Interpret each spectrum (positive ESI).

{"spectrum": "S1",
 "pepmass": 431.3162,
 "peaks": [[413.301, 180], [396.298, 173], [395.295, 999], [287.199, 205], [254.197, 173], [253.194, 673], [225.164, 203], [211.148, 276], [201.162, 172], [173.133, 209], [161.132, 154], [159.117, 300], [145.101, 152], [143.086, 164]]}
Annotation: Mass differences fit 2 H2O to 395.295. Low-mass fragments fit 159.117 C12H15+, 145.101 C11H13+. No formula scored well. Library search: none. Retention 5.6 min.

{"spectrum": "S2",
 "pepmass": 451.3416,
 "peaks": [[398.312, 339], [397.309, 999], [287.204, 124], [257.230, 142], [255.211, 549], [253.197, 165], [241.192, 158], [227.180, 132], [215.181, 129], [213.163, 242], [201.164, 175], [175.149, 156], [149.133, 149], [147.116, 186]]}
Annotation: Mass differences fit 3 H2O to 397.309. Likely formula C27H46O5 ([M+H]+, ion C27H47O5+). Retention 5.6 min.

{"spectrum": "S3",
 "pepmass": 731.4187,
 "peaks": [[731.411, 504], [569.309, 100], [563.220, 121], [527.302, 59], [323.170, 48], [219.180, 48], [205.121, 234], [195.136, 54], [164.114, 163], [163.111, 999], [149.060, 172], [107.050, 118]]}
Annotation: Low-mass fragments fit 163.111 C11H15O+, 107.050 C7H7O+. No formula scored well. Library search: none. Retention 9.5 min.

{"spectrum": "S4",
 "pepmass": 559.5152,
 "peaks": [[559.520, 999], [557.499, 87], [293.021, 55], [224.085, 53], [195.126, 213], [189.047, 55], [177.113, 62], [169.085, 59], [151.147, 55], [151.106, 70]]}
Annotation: Best ion formula, uncertain: C34H68N2NaO2+. This ion alone may not settle the call. Retention 9.7 min.

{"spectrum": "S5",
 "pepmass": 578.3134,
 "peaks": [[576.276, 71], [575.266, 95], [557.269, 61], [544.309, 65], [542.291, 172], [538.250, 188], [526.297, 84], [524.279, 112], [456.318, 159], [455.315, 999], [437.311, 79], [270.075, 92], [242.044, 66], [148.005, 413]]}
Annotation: Composition C29H49NNaO7S+; not identified further. A better scan would help confirm this. Retention 4.7 min.

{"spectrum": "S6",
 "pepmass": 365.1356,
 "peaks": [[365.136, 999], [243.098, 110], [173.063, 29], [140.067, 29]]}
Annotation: Best ion formula, uncertain: C20H22NaO5+. Retention 6.2 min.

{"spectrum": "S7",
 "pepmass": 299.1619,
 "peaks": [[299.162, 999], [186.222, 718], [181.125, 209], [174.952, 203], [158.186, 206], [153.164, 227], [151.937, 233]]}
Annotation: Best ion formula, uncertain: C17H24NaO3+. Retention 6.1 min.

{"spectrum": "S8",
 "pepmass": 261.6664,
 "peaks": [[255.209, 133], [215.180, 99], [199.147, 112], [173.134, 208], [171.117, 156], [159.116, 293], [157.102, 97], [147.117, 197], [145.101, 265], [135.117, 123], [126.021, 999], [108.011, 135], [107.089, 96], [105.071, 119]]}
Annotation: No formula scored well. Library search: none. Retention 4.7 min.

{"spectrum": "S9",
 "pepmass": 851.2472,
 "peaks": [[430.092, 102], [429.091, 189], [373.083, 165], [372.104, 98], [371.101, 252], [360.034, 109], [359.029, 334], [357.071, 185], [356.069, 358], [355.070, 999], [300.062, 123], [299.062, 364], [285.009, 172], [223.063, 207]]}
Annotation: Likely siloxane background ion. Retention 9.3 min.

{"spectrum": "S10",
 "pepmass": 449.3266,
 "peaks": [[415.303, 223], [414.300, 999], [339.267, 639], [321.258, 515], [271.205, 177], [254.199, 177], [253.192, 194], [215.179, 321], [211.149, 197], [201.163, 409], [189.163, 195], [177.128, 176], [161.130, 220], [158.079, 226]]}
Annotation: Best ion formula, uncertain: C27H45O5+. Retention 5.0 min.

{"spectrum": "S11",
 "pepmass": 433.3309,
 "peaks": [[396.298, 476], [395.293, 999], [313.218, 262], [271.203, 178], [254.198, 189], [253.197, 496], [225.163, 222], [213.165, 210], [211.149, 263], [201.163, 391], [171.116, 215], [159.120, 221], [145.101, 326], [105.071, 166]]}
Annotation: Composition C27H45O4+; not identified further. Retention 5.6 min.

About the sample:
Organism listed for the study: Chordata
MS platform: maXis
Sample metadata: extract: methanol (100%); health: no disease reported; material: feces (bile acid extract); animal group: birds; method: C18 reverse phase, ESI positive, maXis Impact HD
Project: TEST Bile Acids
Keywords: Bile Acids
